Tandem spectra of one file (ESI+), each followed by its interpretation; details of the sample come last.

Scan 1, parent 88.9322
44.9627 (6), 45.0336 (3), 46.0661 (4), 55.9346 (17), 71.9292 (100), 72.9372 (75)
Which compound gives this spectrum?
Likely inorganic or metal-containing ion. Observed at 25.6 min.

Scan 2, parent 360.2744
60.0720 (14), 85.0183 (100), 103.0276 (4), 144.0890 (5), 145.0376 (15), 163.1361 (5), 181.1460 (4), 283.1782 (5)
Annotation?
The ion is C19H38NO5+. A better scan would help confirm this. Some main peaks are unassigned, so the spectrum may be mixed. Observed at 27.5 min.

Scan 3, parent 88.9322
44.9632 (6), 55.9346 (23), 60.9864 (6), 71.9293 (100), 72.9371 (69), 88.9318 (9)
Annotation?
Likely inorganic or metal-containing ion. Observed at 26.4 min.

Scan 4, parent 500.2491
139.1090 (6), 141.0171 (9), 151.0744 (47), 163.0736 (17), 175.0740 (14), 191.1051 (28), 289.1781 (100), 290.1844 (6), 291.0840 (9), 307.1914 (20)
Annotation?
No formula scored well. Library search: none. Observed at 26.9 min.

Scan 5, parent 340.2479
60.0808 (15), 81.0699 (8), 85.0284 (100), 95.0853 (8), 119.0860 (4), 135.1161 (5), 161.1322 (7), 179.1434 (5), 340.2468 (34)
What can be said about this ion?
Probably CAR 12:2, C19H33NO4, as [M+H]+. Observed at 25.8 min.
Fragment ions: 60.0808 = C3H10N+; 81.0699 = C6H9+; 85.0284 = C4H5O2+; 95.0853 = C7H11+; 135.1161 = C10H15+; 161.1322 = C12H17+ (C7H17NO4 lost); 179.1434 = C12H19O+ (C7H15NO3 lost); 340.2468 = C19H34NO4+ precursor

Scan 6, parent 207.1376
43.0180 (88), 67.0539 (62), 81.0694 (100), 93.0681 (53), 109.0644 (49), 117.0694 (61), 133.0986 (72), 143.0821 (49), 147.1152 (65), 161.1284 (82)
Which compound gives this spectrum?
The ion is C13H19O2+. Observed at 27.9 min.

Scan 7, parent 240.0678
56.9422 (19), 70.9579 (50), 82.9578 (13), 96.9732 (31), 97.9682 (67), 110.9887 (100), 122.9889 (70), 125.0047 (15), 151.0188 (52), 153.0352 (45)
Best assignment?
Probably not a sample metabolite as such: iron adduct ion, FeC10H18NO2+. Observed at 27.4 min.

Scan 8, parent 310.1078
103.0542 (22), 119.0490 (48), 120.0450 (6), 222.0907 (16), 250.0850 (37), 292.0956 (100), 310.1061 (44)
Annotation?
[M+H]+ of C18H15NO4; a weak lead is O=C(O)CCc1nc(-c2ccc(O)cc2)c(-c2ccccc2)o1 or something close to it. Likely class: Azoles. Observed at 26.0 min.
Candidates for C18H15NO4 [M+H]+, with the chance of each: O=C(O)CCc1nc(-c2ccc(O)cc2)c(-c2ccccc2)o1 33%; O=C(O)CCc1nc(-c2ccccc2)c(-c2ccc(O)cc2)o1 11%; other 56%
Fragment ions: 103.0542 = C8H7+; 119.0490 = C8H7O+ (C10H9NO3 lost); 120.0450 = C7H6NO+ (C11H10O3 lost); 222.0907 = C15H12NO+ (C3H4O3 lost); 250.0850 = C16H12NO2+ (C2H4O2 lost); 292.0956 = C18H14NO3+ (H2O lost); 310.1061 = C18H16NO4+ precursor

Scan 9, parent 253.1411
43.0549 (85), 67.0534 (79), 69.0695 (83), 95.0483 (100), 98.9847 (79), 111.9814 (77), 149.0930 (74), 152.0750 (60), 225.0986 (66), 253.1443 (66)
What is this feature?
Low-mass fragments fit 69.0695 C5H9+, 67.0534 C5H7+, 43.0549 C3H7+. No formula scored well. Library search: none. Observed at 26.9 min.

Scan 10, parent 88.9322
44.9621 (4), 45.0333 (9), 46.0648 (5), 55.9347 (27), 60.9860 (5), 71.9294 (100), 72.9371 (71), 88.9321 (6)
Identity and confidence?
Likely inorganic or metal-containing ion. Observed at 27.0 min.

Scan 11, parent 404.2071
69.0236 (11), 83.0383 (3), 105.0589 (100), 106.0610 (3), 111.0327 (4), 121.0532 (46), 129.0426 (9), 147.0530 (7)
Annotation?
The ion is C22H30NO6+. A better scan would help confirm this. Some main peaks are unassigned, so the spectrum may be mixed. Observed at 27.6 min.

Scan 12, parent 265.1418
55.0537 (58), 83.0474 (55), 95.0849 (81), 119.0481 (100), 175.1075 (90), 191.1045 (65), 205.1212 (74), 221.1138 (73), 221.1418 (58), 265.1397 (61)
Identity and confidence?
Losses from the precursor: C2H4O2 to 205.1212. Low-mass fragments fit 95.0849 C7H11+, 55.0537 C4H7+. No formula scored well. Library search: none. Observed at 27.8 min.

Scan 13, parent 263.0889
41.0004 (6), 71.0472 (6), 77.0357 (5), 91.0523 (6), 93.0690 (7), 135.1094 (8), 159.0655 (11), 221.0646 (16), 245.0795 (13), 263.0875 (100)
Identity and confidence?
Tentative composition C12H16NaO5+. Observed at 26.1 min.

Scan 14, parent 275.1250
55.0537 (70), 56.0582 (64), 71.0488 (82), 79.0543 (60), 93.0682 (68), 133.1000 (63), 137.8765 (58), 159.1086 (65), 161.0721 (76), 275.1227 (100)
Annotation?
Low-mass fragments fit 79.0543 C6H7+, 55.0537 C4H7+. No formula scored well. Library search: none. Observed at 27.3 min.

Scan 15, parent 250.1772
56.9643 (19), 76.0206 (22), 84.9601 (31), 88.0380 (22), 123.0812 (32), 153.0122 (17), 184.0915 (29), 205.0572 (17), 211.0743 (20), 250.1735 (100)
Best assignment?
No formula scored well. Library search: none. Observed at 27.1 min.

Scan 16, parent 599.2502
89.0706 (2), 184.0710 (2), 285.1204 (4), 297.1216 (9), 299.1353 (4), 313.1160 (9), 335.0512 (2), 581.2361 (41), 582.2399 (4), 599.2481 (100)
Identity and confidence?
Ion C33H35N4O7+, likely [M+H]+ of C33H34N4O7; structure open. Likely class: Tetrapyrroles and derivatives. Observed at 27.2 min.
Fragment ions: 184.0710 = C7H10N3O3+; 285.1204 = C13H19NO6+•; 297.1216 = C17H17N2O3+; 299.1353 = C12H19N4O5+; 313.1160 = C17H17N2O4+; 581.2361 = C33H33N4O6+ (H2O lost); 599.2481 = C33H35N4O7+ precursor

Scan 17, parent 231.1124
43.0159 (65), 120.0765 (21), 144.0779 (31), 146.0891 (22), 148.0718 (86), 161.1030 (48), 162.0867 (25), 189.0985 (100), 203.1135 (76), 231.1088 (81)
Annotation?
No formula scored well. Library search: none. Observed at 27.5 min.

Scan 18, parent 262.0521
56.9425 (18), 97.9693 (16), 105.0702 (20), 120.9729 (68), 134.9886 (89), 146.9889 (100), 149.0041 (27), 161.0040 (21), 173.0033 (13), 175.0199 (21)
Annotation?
Probably not a sample metabolite as such: iron adduct ion, FeC12H16NO2+. Observed at 26.6 min.

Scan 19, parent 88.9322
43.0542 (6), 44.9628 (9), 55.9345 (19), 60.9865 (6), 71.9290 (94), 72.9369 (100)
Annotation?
Likely inorganic or metal-containing ion. Observed at 27.8 min.

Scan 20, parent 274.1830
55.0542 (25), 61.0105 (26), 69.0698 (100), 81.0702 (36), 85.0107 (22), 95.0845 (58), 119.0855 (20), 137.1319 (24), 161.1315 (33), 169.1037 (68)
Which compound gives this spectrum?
Tentative composition C14H28NO2S+. Observed at 26.7 min.
Fragment ions: 55.0542 = C4H7+; 61.0105 = C2H5S+; 69.0698 = C5H9+; 81.0702 = C6H9+ (C8H19NO2S lost); 85.0107 = C4H5S+ (C10H23NO2 lost); 95.0845 = C7H11+ (C7H17NO2S lost); 119.0855 = C9H11+ (C5H17NO2S lost); 137.1319 = C10H17+ (C4H11NO2S lost); 161.1315 = C12H17+ (C2H11NO2S lost); 169.1037 = C10H17S+ (C4H11NO2 lost)

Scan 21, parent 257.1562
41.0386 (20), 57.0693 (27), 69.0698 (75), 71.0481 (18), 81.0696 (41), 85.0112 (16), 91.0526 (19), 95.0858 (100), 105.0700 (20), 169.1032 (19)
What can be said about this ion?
Tentative composition C14H25O2S+. A better scan would help confirm this. Observed at 26.7 min.
Fragment ions: 41.0386 = C3H5+; 57.0693 = C4H9+; 69.0698 = C5H9+ (C9H16O2S lost); 71.0481 = C4H7O+ (C10H18OS lost); 81.0696 = C6H9+ (C8H16O2S lost); 85.0112 = C4H5S+ (C10H20O2 lost); 95.0858 = C7H11+ (C7H14O2S lost); 105.0700 = C8H9+ (C6H16O2S lost); 169.1032 = C10H17S+ (C4H8O2 lost)

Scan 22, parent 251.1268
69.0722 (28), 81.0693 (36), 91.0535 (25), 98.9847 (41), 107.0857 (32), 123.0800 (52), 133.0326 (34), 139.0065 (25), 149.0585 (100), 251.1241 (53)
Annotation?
Low-mass fragments fit 107.0857 C8H11+, 91.0535 C7H7+, 81.0693 C6H9+. No formula scored well. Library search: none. Observed at 25.0 min.

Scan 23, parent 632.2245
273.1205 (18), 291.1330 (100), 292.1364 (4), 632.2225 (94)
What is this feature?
Formula candidates: C33H34N3O10+, score 0.37; C30H35FN3O11+, score 0.09. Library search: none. Observed at 27.0 min.

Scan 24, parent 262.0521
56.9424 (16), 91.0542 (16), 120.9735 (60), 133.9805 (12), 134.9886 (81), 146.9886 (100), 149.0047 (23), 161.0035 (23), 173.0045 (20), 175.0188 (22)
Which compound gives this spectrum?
Probably not a sample metabolite as such: iron adduct ion, FeC12H16NO2+. Observed at 27.1 min.

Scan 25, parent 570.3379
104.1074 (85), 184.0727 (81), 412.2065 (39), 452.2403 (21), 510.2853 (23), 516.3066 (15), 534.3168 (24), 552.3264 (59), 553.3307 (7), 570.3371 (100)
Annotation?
Losses from the precursor: H2O to 552.3264, 2 H2O to 534.3168, 3 H2O to 516.3066. Low-mass fragments fit 104.1074 C5H14NO+. No formula scored well. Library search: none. Observed at 25.0 min.

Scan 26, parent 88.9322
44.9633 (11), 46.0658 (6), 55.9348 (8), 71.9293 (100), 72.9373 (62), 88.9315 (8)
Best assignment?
Likely inorganic or metal-containing ion. Observed at 27.7 min.

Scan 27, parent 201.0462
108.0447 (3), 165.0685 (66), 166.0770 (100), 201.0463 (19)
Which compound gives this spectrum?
Tentatively 4-Chlorobenzhydrol, OC(c1ccccc1)c1ccc(Cl)cc1 (C13H11ClO, [M+H-H2O]+). Likely class: Benzene and substituted derivatives. A better scan would help confirm this. Observed at 24.7 min.
Candidates for C13H11ClO [M+H-H2O]+, with the chance of each: 4-Chlorobenzhydrol, OC(c1ccccc1)c1ccc(Cl)cc1 50%; other 50%
Fragment ions: 165.0685 = C13H9+ (HCl lost); 166.0770 = C13H10+•; 201.0463 = C13H10Cl+ precursor

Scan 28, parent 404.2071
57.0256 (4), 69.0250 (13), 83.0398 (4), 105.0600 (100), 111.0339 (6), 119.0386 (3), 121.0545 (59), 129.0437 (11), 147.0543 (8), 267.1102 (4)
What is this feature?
The ion is C22H30NO6+. A better scan would help confirm this. Some main peaks are unassigned, so the spectrum may be mixed. Observed at 27.6 min.

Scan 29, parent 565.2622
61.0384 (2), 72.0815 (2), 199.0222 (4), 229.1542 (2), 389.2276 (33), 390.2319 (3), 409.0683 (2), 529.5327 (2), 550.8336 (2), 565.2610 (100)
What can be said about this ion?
Tentative composition C27H42NaO11+. Observed at 24.8 min.
Candidates for C27H42O11 [M+Na]+, with the chance of each: CC12CCC(O)CC1CCC1C2C(O)CC2(C)C1CCC2(O)C(=O)COC1OC(C(=O)O)C(O)C(O)C1O 16%; other 84%
Fragment ions: 389.2276 = C21H34NaO5+ (C6H8O6 lost); 565.2610 = C27H42NaO11+ precursor

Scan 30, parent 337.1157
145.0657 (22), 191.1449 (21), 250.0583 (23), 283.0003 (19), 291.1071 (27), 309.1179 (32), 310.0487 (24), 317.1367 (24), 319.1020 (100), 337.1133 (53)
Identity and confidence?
Tentative composition C17H18N2NaO4+. This ion alone may not settle the call. Observed at 25.9 min.

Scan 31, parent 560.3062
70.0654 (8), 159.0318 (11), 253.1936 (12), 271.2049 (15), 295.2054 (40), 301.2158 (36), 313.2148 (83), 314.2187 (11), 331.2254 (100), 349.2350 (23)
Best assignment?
Ion C27H46NO11+, likely [M+NH4]+ of C27H42O11; structure open. Likely class: Steroids and steroid derivatives. Observed at 24.8 min.
Candidates for C27H42O11 [M+NH4]+, with the chance of each: CC12CCC(OC3OC(C(=O)O)C(O)C(O)C3O)CC1CCC1C2C(O)CC2(C)C1CCC2(O)C(=O)CO 15%; CC12CCC(O)CC1CCC1C2C(O)CC2(C)C1CCC2(O)C(=O)COC1OC(C(=O)O)C(O)C(O)C1O 9%; CC12CC(=O)C(OC3OC(C(=O)O)C(O)C(O)C3O)CC1CCC1C2C(O)CC2(C)C1CCC2(O)CCO 5%; other 71%
Fragment ions: 159.0318 = C9H5NO2+•; 253.1936 = C19H25+; 271.2049 = C19H27O+; 295.2054 = C21H27O+; 301.2158 = C20H29O2+; 331.2254 = C21H31O3+; 349.2350 = C21H33O4+

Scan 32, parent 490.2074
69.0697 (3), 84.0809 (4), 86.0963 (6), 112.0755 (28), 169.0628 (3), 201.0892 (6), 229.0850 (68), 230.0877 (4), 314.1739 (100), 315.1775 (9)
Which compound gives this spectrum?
Ion C25H32NO9+, likely [M+H]+ of C25H31NO9; structure open. Likely class: Organooxygen compounds. Observed at 25.6 min.
Candidates for C25H31NO9 [M+H]+, with the chance of each: COc1cc(C=CC=CC=CC(=O)N2CCCCC2)ccc1OC1OC(C(=O)O)C(O)C(O)C1O (in silico) 15%; other 85%
Fragment ions: 86.0963 = C5H12N+; 112.0755 = C6H10NO+; 229.0850 = C14H13O3+; 314.1739 = C19H24NO3+ (C6H8O6 lost)

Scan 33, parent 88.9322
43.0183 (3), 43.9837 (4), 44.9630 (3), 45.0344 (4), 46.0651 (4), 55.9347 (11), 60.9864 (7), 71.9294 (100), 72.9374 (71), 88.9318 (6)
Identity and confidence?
Likely inorganic or metal-containing ion. Observed at 25.1 min.

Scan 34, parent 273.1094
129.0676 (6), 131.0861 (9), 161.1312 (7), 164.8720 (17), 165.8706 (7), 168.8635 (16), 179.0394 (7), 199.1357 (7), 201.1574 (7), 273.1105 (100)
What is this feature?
The ion is C14H18NaO4+. This ion alone may not settle the call. Observed at 25.2 min.

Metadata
Organism: Homo sapiens
Instrument: 6545 Q-TOF LC/MS
Dataset: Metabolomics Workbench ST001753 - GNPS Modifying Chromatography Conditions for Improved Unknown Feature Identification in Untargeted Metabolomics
